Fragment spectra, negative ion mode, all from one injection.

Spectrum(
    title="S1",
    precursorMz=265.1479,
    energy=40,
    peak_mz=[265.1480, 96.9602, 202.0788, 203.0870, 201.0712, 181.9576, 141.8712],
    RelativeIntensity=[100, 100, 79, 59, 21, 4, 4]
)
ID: [M-H]- of C12H26O4S; probably Dodecyl sulfate, CCCCCCCCCCCCOS(=O)(=O)O or a near isomer. It comes off at 9.1 min.

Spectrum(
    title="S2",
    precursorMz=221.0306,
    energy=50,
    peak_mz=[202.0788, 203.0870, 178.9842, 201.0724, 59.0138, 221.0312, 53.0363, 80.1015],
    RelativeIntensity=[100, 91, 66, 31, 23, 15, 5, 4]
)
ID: Neutral losses: C3H6 to 178.9842. Fragments with one fitting formula: 59.0138 C2H3O2-. No formula scored well. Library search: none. The spectrum may be mixed. It comes off at 9.2 min.

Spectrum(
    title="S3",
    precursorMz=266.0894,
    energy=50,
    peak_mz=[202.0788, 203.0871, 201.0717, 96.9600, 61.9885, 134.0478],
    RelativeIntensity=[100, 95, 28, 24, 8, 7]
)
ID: Best ion formula, uncertain: C10H12N5O4-. Much of the strong signal is not assigned to this ion. The spectrum may be mixed. It comes off at 9.2 min.

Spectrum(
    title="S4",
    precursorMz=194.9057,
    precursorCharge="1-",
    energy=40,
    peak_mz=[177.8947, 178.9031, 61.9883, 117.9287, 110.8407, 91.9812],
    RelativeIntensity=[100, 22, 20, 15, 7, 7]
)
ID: Likely inorganic or metal-containing ion. Confidence 0.80. It comes off at 9.2 min.

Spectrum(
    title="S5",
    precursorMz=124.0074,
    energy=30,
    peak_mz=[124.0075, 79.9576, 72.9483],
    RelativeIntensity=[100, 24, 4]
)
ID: Likely formula C2H7NO3S ([M-H]-, ion C2H6NO3S-). This scan alone may not settle the call. Confidence 0.91. It comes off at 9.2 min.
Structure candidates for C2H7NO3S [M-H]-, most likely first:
- Taurine, NCCS(=O)(=O)O: 0.43
- dimethylsulfamic acid, CN(C)S(=O)(=O)O: 0.04
- other: 0.53

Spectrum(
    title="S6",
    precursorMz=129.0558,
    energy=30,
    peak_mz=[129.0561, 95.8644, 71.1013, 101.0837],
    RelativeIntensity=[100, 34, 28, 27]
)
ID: Best ion formula, uncertain: C6H9O3-. It comes off at 9.2 min.

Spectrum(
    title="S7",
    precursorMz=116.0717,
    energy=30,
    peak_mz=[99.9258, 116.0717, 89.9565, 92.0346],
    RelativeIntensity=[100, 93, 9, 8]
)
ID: Best ion formula, uncertain: C5H10NO2-. It comes off at 9.2 min.

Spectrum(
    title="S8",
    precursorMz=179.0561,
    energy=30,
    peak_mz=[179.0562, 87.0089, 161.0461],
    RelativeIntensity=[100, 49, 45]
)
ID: Neutral losses: H2O to 161.0461. Likely formula C6H12O6 ([M-H]-, ion C6H11O6-). This scan alone may not settle the call. Confidence 0.88. The spectrum may be mixed. It comes off at 9.2 min.
Structure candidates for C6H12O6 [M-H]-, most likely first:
- myo-Inositol, OC1C(O)C(O)C(O)C(O)C1O: 0.17
- 2,2,3,4,5-pentahydroxyhexanal, CC(O)C(O)C(O)C(O)(O)C=O: 0.03
- other: 0.80

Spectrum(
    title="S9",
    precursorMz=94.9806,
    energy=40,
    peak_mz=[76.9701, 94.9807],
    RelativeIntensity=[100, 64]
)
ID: Likely inorganic or metal-containing ion. This scan alone may not settle the call. Confidence 0.78. It comes off at 9.2 min.

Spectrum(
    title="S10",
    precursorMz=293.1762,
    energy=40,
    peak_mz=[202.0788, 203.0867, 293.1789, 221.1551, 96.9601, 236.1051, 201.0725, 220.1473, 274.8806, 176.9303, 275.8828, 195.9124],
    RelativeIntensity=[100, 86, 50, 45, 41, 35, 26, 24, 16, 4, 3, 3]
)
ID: Best ion formula, uncertain: C17H25O4-. Much of the strong signal is not assigned to this ion. It comes off at 9.2 min.

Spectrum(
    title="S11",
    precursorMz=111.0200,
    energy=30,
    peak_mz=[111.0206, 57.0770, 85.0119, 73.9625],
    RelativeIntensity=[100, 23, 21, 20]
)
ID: Best ion formula, uncertain: C4H3N2O2-. It comes off at 9.2 min.

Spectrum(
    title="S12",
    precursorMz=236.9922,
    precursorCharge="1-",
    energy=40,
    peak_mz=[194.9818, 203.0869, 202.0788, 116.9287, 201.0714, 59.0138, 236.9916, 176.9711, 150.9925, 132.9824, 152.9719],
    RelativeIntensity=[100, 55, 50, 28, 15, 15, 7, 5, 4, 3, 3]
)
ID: Neutral losses: C2H2O to 194.9818. Fragments with one fitting formula: 59.0138 C2H3O2-. No formula scored well. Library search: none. It comes off at 9.2 min.

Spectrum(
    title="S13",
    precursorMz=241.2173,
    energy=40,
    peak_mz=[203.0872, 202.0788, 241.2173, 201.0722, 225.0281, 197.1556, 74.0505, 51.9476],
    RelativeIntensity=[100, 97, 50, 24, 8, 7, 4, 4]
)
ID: Ion formula C15H29O2-; adduct and structure open. Much of the strong signal is not assigned to this ion. It comes off at 9.2 min.

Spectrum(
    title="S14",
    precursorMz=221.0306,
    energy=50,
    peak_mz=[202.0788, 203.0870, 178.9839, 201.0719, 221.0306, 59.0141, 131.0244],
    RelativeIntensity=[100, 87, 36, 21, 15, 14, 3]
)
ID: Neutral losses: C3H6 to 178.9839. Fragments with one fitting formula: 59.0141 C2H3O2-. No formula scored well. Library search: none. The spectrum may be mixed. It comes off at 9.2 min.

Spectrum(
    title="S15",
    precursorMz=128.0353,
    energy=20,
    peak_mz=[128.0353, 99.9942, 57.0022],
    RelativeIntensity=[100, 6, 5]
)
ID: Best ion formula, uncertain: C5H6NO3-. This scan alone may not settle the call. It comes off at 9.3 min.

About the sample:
MS platform: Thermo Orbitrap Exploris 120
Run details: run type: pooled QC; chromatography: HILIC; Premier ZHILIC column (2.1 × 100 mm, 1.7 μm); material: Colon
Dataset: In Vivo Metabolic Flux Analysis of Glycolysis and the Pentose Phosphate Pathway Using U-¹³C-Glucose Stable Isotope Tracing
